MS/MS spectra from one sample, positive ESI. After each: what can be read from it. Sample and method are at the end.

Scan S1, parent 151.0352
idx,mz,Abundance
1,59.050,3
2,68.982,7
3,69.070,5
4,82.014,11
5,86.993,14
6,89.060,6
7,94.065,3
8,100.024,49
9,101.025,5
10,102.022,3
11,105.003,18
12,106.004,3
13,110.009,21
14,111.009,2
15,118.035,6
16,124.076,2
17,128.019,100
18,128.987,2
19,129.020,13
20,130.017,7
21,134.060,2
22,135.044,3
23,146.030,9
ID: Likely magnesium adduct ion: MgC5H7N2O2+. tR 0.5 min.

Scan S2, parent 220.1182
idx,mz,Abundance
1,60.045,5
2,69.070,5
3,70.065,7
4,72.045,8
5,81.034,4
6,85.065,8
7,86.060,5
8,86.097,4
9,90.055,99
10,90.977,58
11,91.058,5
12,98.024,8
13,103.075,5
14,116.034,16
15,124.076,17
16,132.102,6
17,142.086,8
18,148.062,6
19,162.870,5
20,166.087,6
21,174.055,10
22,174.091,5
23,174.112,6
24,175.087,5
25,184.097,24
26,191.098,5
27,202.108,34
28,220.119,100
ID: Likely pantothenic acid, CC(C)(CO)C(O)C(=O)NCCC(=O)O (C9H17NO5, [M+H]+). tR 0.6 min.
Peaks: m/z 60.045 C2H6NO+; m/z 69.070 C5H9+; m/z 70.065 C4H8N+; m/z 72.045 C3H6NO+; m/z 81.034 C5H5O+; m/z 85.065 C5H9O+; m/z 86.060 C4H8NO+; m/z 86.097 C5H12N+; m/z 90.055 C3H8NO2+; m/z 98.024 C4H4NO2+; m/z 103.075 C5H11O2+; m/z 116.034 C4H6NO3+; m/z 124.076 C7H10NO+ (loss of C2H8O4); m/z 132.102 C6H14NO2+ (loss of C3H4O3); m/z 142.086 C7H12NO2+ (loss of C2H6O3); m/z 166.087 C9H12NO2+ (loss of 3 H2O); m/z 174.112 C8H16NO3+ (loss of CH2O2); m/z 184.097 C9H14NO3+ (loss of 2 H2O); m/z 202.108 C9H16NO4+ (loss of H2O); m/z 220.119 C9H18NO5+ precursor
Chance of each structure for C9H17NO5 [M+H]+: pantothenic acid, CC(C)(CO)C(O)C(=O)NCCC(=O)O: 0.85; something else: 0.15

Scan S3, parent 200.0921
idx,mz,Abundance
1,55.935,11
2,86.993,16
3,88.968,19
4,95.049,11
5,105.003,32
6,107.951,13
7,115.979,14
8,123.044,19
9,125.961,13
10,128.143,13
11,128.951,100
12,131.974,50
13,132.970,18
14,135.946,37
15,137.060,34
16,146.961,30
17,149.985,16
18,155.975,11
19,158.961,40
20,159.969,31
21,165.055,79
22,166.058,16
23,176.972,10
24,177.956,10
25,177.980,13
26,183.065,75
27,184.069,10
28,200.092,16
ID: Tentative composition C9H14NO4+. Much of the strong signal is not assigned to this ion. tR 0.8 min.

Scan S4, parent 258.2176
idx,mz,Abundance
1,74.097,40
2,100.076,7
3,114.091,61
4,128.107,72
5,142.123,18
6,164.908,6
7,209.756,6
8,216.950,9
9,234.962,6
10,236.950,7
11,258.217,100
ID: C13H28N3O2+; most likely C13H27N3O2 as [M+H]+. No structure assigned. tR 0.7 min.
Peaks: m/z 74.097 C4H12N+; m/z 100.076 C5H10NO+; m/z 114.091 C6H12NO+; m/z 128.107 C7H14NO+; m/z 142.123 C8H16NO+; m/z 258.217 C13H28N3O2+ precursor

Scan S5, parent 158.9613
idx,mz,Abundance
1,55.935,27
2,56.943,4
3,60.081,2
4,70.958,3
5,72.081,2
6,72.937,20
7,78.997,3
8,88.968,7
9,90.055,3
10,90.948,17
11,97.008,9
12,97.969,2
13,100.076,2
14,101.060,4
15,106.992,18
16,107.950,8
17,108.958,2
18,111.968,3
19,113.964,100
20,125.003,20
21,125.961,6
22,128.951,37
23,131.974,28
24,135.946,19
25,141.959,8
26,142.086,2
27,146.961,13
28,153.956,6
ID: Likely inorganic or metal-containing ion. tR 0.8 min.

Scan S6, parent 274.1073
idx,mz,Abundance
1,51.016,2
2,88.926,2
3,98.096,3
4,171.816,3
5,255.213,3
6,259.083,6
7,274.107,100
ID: Tentative composition C15H16NO4+. tR 0.7 min.

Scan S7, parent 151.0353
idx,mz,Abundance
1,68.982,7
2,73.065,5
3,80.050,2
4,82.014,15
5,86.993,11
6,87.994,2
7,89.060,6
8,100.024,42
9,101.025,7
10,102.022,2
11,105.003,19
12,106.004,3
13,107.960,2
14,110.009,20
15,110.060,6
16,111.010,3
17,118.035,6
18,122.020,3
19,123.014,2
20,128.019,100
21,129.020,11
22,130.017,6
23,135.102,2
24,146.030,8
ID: Likely magnesium adduct ion: MgC5H7N2O2+. tR 0.8 min.

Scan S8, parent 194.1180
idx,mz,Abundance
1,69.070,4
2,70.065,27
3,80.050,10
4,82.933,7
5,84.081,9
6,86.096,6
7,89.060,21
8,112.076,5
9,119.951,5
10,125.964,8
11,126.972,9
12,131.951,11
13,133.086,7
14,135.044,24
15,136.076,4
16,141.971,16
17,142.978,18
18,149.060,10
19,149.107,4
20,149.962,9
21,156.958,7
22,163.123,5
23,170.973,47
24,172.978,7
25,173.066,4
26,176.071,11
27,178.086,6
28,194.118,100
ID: Tentative composition C11H16NO2+. A better scan would help confirm this. tR 0.8 min.

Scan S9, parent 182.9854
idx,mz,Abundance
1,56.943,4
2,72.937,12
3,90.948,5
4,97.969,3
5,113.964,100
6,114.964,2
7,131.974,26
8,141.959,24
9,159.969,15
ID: Likely inorganic or metal-containing ion. tR 0.8 min.

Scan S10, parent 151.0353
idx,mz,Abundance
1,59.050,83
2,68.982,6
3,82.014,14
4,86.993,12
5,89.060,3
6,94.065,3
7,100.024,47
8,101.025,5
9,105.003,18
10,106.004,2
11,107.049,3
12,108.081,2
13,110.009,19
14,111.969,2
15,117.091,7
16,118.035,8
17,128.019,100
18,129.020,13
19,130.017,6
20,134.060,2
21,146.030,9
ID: Likely magnesium adduct ion: MgC5H7N2O2+. A better scan would help confirm this. tR 0.6 min.

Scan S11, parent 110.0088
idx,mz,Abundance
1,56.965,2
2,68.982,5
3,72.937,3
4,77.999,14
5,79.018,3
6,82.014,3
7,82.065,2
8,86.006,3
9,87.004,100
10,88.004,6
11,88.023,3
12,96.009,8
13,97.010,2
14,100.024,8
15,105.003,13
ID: Likely magnesium adduct ion: MgC3H4NO2+. tR 0.8 min.

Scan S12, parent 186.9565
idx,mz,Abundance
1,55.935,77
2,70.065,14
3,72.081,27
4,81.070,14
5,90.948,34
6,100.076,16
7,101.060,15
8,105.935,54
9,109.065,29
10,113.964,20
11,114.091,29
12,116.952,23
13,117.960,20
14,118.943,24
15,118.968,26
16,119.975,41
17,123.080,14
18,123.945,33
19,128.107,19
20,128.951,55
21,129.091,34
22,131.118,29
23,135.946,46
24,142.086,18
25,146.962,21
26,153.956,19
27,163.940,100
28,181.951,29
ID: Likely inorganic or metal-containing ion. tR 0.7 min.

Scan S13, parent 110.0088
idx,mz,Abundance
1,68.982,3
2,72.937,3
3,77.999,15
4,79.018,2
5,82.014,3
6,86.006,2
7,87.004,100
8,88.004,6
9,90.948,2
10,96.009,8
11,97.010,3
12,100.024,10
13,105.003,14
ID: Likely magnesium adduct ion: MgC3H4NO2+. tR 0.6 min.

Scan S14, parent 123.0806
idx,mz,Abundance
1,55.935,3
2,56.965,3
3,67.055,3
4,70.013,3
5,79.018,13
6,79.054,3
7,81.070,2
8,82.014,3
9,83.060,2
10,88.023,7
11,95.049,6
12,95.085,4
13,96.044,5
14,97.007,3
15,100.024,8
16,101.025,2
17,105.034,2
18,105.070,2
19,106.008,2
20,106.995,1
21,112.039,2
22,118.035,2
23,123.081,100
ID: C8H11O+; most likely C8H10O as [M+H]+. No structure assigned. tR 0.8 min.

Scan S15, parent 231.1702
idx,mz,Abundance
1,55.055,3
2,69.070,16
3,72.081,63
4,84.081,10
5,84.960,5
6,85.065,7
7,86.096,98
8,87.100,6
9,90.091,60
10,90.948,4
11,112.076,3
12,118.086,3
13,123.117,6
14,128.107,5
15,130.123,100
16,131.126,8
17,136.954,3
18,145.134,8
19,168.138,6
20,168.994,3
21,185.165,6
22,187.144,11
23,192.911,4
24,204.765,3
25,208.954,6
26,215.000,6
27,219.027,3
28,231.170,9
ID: C11H23N2O3+; most likely C11H22N2O3 as [M+H]+. No structure assigned. A better scan would help confirm this. tR 0.8 min.
Peaks: m/z 69.070 C5H9+; m/z 72.081 C4H10N+; m/z 84.081 C5H10N+; m/z 85.065 C5H9O+; m/z 86.096 C5H12N+; m/z 90.091 C4H12NO+; m/z 123.117 C9H15+; m/z 128.107 C7H14NO+; m/z 130.123 C7H16NO+; m/z 145.134 C7H17N2O+ (loss of C4H6O2); m/z 168.138 C10H18NO+ (loss of CH5NO2); m/z 185.165 C10H21N2O+ (loss of CH2O2); m/z 187.144 C9H19N2O2+ (loss of C2H4O); m/z 231.170 C11H23N2O3+ precursor
Chance of each structure for C11H22N2O3 [M+H]+: Valylleucine, CC(C)CC(NC(=O)C(N)C(C)C)C(=O)O: 0.12; ValylIsoleucine, CCC(C)C(NC(=O)C(N)C(C)C)C(=O)O: 0.08; something else: 0.80

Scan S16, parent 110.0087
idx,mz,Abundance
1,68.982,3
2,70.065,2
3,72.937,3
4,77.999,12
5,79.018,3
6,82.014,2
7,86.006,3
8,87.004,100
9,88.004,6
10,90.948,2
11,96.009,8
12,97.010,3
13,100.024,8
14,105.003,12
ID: Likely magnesium adduct ion: MgC3H4NO2+. tR 0.1 min.

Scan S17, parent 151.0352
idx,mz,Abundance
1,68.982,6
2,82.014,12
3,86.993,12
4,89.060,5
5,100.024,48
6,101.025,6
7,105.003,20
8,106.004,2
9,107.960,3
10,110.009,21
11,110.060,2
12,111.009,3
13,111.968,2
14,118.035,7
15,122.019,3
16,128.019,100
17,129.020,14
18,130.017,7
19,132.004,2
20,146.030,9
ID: Likely magnesium adduct ion: MgC5H7N2O2+. tR 0.1 min.

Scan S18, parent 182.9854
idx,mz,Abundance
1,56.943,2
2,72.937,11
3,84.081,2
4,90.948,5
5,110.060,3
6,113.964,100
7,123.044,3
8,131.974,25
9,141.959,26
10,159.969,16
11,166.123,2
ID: Likely inorganic or metal-containing ion. tR 0.6 min.

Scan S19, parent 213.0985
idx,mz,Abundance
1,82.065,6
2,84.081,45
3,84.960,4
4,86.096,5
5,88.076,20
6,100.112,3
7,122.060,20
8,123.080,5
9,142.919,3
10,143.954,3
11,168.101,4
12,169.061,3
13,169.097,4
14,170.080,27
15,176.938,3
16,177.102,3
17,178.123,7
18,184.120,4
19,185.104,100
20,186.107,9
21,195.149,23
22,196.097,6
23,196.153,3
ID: C8H13N4O3+; most likely C8H12N4O3 as [M+H]+. No structure assigned. Likely class: Diazines. A better scan would help confirm this. tR 0.7 min.
Peaks: m/z 82.065 C5H8N+; m/z 84.081 C5H10N+; m/z 86.096 C5H12N+; m/z 88.076 C4H10NO+; m/z 122.060 C7H8NO+ (loss of CH5N3O2); m/z 170.080 C6H10N4O2+•; m/z 185.104 C7H13N4O2+ (loss of CO)
Chance of each structure for C8H12N4O3 [M+H]+: CN(C=O)c1c(N)n(C)c(=O)n(C)c1=O: 0.34; something else: 0.66

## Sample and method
Species: Homo sapiens
Instrument: Q Exactive
Preparation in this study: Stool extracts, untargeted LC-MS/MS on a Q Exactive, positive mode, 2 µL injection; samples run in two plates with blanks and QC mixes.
Material: stool
Clinical group: schizophrenia
Method: positive mode, Q Exactive
Dataset: Schizophrenia and aging study
Keywords: Metabolomics, Stool, LC/MS
